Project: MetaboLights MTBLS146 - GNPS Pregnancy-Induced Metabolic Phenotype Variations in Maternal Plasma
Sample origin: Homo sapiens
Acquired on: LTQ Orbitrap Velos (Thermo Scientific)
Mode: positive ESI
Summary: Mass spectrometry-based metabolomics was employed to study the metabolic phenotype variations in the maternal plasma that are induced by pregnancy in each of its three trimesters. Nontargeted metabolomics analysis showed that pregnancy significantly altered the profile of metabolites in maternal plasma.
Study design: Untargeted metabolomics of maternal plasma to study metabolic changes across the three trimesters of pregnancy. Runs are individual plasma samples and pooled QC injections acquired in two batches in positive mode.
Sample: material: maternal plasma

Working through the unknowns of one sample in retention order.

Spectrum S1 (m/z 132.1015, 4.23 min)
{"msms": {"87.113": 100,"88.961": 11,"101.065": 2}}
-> Best ion formula, uncertain: C6H14NO2+. Much of the strong signal is not assigned to this ion.

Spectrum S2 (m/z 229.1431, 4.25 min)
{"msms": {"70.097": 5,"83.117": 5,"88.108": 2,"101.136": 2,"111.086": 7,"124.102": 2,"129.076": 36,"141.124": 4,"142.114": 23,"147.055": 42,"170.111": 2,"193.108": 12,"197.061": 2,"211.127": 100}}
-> Best ion formula, uncertain: C12H21O4+. This scan alone may not settle the call. Much of the strong signal is not assigned to this ion.

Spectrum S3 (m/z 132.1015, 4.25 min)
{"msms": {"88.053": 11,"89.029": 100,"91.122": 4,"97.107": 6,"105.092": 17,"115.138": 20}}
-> Best ion formula, uncertain: C6H14NO2+. This scan alone may not settle the call. Much of the strong signal is not assigned to this ion.
